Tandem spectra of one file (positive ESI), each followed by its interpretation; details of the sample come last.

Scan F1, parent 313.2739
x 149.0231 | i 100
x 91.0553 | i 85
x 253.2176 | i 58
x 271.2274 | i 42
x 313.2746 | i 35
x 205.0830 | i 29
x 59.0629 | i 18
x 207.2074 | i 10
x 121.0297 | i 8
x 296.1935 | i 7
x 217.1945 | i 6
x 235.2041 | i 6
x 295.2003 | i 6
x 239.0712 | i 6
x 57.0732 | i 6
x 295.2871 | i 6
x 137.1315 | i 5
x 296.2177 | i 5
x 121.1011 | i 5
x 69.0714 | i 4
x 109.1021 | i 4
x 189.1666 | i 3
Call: Neutral losses: C3H6 to 271.2274. Small ions: 91.0553 C7H7+. Often a marker: 91.0553 (benzyl or tropylium); isomers are possible. It comes off at 2.5 min.

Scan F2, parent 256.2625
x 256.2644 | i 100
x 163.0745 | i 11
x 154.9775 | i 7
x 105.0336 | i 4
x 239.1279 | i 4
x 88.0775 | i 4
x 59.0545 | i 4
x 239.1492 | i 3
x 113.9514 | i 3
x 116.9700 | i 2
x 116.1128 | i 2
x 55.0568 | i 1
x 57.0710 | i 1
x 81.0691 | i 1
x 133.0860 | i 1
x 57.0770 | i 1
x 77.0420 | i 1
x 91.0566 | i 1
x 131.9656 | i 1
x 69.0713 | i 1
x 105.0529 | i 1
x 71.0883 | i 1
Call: Tentative composition C16H34NO+. The call may need more than this one scan. It comes off at 2.5 min.

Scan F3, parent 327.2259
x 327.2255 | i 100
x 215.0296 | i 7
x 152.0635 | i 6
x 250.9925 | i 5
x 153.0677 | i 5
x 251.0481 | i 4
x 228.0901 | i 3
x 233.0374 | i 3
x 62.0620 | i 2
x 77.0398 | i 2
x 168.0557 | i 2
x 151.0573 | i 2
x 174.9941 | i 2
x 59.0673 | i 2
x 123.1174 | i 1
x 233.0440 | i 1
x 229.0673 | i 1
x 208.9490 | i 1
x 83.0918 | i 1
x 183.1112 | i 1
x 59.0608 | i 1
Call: Small ions: 123.1174 C9H15+, 77.0398 C6H5+, 59.0608 C2H7N2+. It comes off at 2.5 min.

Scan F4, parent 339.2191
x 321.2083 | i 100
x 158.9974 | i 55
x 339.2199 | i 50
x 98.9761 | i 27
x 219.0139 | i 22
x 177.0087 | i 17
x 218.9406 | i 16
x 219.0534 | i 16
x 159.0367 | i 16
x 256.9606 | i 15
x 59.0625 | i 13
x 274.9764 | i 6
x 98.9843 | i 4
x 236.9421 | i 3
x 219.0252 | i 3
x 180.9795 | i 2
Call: Reads as metal adduct ion. It comes off at 2.5 min.

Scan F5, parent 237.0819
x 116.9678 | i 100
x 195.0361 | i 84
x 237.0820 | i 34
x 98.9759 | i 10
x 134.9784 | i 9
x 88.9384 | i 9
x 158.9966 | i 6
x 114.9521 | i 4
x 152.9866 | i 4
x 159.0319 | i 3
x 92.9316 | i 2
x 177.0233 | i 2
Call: Reads as calcium adduct ion (CaC8H21O3S+). It comes off at 2.6 min.

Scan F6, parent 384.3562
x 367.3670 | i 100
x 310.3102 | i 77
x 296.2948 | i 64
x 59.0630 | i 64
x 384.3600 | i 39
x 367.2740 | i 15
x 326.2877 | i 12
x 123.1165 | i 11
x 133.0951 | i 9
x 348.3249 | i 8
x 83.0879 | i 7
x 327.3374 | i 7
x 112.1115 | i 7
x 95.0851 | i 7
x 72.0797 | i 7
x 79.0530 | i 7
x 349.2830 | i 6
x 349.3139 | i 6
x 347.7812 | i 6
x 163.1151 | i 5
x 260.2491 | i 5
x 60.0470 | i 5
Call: Small ions: 123.1165 C9H15+, 112.1115 C7H14N+, 95.0851 C7H11+. It comes off at 2.6 min.

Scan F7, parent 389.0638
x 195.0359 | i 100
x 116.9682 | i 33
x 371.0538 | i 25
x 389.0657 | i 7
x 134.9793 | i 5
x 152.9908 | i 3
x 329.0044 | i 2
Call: The ion at 195.0359 would be the monomer if this is a proton-bound dimer. Neutral losses: H2O to 371.0538. It comes off at 2.6 min.

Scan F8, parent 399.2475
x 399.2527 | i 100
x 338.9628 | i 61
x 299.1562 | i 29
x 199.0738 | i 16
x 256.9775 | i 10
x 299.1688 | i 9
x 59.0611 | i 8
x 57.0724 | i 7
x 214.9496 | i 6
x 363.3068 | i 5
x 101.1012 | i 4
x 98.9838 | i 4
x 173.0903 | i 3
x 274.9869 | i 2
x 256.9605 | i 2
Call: Tentative composition C18H40O7P+. A better scan would help confirm this. It comes off at 2.6 min.

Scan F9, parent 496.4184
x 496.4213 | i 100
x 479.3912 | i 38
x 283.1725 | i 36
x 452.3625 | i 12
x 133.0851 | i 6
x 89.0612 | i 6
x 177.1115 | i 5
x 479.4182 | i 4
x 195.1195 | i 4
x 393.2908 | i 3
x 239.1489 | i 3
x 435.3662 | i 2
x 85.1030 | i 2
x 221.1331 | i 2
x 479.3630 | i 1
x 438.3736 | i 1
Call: The ion is C26H58NO7+. A better scan would help confirm this. It comes off at 2.6 min.

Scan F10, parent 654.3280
x 637.3031 | i 100 | annotation C33H51O8P2+ (loss of NH3)
x 581.2413 | i 43 | annotation C29H43O8P2+ (loss of C4H11N)
x 654.3294 | i 15 | annotation C33H54NO8P2+ precursor
x 525.1796 | i 12 | annotation C25H35O8P2+
x 393.0857 | i 3
x 337.0253 | i 3
Call: [M+NH4]+ of C33H50O8P2; best candidate, uncertain: CC(C)(C)c1ccc(OP2(=O)OCC3(CO2)COP(=O)(Oc2ccc(C(C)(C)C)cc2C(C)(C)C)OC3)c(C(C)(C)C)c1. It comes off at 2.6 min.
Candidates for C33H50O8P2 [M+NH4]+, with the chance of each: CC(C)(C)c1ccc(OP2(=O)OCC3(CO2)COP(=O)(Oc2ccc(C(C)(C)C)cc2C(C)(C)C)OC3)c(C(C)(C)C)c1 0.51; not listed 0.49

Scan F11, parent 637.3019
x 637.3045 | i 100 | annotation C33H51O8P2+ precursor
x 581.2423 | i 62 | annotation C29H43O8P2+ (loss of C4H8)
x 525.1799 | i 19 | annotation C25H35O8P2+
x 337.0237 | i 6 | annotation C11H15O8P2+
x 393.0860 | i 6 | annotation C15H23O8P2+
x 469.1174 | i 4 | annotation C21H27O8P2+
Call: Tentative composition C33H51O8P2+. This ion alone may not settle the call. It comes off at 2.6 min.

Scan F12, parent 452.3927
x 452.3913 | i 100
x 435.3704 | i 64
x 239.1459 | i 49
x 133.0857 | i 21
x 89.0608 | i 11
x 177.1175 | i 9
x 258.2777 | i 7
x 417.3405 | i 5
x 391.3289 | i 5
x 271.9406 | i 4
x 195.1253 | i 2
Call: Neutral losses: NH3 to 435.3704. Small ions: 89.0608 C4H9O2+. Often a marker: 89.0608 (polyethylene glycol unit); isomers are possible. It comes off at 2.7 min.

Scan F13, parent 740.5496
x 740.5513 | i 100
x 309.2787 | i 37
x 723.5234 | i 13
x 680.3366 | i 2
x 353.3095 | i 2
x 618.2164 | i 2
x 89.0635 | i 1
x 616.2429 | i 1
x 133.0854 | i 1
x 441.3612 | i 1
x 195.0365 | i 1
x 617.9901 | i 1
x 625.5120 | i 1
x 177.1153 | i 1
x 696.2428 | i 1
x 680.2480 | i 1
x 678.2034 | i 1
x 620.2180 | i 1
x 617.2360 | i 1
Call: Not annotated. It comes off at 2.8 min.

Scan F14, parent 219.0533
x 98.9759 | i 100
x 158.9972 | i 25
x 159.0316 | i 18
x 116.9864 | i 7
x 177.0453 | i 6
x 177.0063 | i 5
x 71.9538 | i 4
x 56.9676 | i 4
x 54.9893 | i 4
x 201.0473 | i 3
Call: Reads as metal adduct ion. It comes off at 2.8 min.

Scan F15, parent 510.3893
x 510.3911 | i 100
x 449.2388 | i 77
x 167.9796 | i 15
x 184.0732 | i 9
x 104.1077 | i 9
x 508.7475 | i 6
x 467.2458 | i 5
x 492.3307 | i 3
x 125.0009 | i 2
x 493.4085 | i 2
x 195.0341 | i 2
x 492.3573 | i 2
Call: Tentative composition C26H57NO6P+. The call may need more than this one scan. It comes off at 2.9 min.

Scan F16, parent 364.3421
x 347.3150 | i 100 | annotation C20H43O4+ (loss of NH3)
x 151.0966 | i 16 | annotation C6H15O4+
x 364.3471 | i 11
x 89.0599 | i 10
x 133.0863 | i 10
x 347.2038 | i 7
x 262.9805 | i 5
Call: Tentatively 2-[2-(2-tetradecoxyethoxy)ethoxy]ethanol, CCCCCCCCCCCCCCOCCOCCOCCO or a related isomer (C20H42O4, [M+NH4]+). Likely class: Organooxygen compounds. It comes off at 2.9 min.
Candidates for C20H42O4 [M+NH4]+, with the chance of each: 2-[2-(2-tetradecoxyethoxy)ethoxy]ethanol, CCCCCCCCCCCCCCOCCOCCOCCO 0.68; not listed 0.32

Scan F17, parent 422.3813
x 319.2848 | i 100 | annotation C18H39O4+
x 405.3537 | i 38
x 195.0382 | i 24
x 422.3750 | i 14
x 89.0618 | i 13
x 151.0970 | i 11 | annotation C6H15O4+
x 133.0817 | i 11
x 116.9709 | i 8
x 405.3356 | i 6
x 405.3844 | i 6
x 149.0296 | i 5
x 85.1109 | i 3
Call: Tentative composition C23H52NO5+. The call may need more than this one scan. It comes off at 2.9 min.
Candidates for C23H48O5 [M+NH4]+, with the chance of each: 2-[2-[2-(2-pentadecoxyethoxy)ethoxy]ethoxy]ethanol, CCCCCCCCCCCCCCCOCCOCCOCCOCCO 0.30; not listed 0.70

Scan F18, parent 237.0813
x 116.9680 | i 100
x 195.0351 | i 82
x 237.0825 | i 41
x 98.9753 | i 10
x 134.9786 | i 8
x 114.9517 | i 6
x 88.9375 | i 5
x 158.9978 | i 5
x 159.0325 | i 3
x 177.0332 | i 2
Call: Reads as calcium adduct ion (CaC8H21O3S+). It comes off at 2.9 min.

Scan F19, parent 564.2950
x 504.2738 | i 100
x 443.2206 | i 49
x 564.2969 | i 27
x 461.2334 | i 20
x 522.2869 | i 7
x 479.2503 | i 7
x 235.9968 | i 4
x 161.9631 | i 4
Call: Tentative formulas, best first: C28H47NNaO7S+ 0.20. It comes off at 2.9 min.

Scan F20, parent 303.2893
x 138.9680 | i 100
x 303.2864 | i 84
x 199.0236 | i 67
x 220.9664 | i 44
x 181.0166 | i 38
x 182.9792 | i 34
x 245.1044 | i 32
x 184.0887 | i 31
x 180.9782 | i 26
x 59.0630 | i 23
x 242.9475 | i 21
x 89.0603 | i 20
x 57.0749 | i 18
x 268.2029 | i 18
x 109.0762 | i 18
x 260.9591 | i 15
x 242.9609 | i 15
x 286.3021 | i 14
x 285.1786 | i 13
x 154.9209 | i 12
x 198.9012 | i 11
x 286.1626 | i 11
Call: Small ions: 89.0603 C4H9O2+. Often a marker: 89.0603 (polyethylene glycol unit); isomers are possible. It comes off at 3.0 min.

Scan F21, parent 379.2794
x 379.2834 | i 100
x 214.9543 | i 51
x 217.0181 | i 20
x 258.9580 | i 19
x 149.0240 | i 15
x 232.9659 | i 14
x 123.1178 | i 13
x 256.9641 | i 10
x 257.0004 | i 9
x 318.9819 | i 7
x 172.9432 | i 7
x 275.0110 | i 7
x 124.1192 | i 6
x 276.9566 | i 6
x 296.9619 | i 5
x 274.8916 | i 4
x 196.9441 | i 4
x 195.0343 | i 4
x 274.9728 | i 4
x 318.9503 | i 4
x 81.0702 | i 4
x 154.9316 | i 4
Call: Tentative composition C21H40NaO4+. This ion alone may not settle the call. It comes off at 3.0 min.

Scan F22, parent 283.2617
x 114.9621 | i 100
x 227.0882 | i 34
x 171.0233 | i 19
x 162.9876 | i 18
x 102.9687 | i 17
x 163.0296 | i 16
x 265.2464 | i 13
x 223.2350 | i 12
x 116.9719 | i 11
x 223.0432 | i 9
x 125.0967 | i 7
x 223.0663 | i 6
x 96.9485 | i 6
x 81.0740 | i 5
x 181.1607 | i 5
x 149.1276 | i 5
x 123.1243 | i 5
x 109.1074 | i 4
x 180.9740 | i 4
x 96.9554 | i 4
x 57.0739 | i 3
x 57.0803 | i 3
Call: Tentative composition C18H35O2+. Much of the strong signal is not assigned to this ion. It comes off at 3.0 min.

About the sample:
Species: Mus musculus
Run details: genotype: db/db diabetic; material: Sciatic Nerve; health: diabetic; method: positive ion mode
Title: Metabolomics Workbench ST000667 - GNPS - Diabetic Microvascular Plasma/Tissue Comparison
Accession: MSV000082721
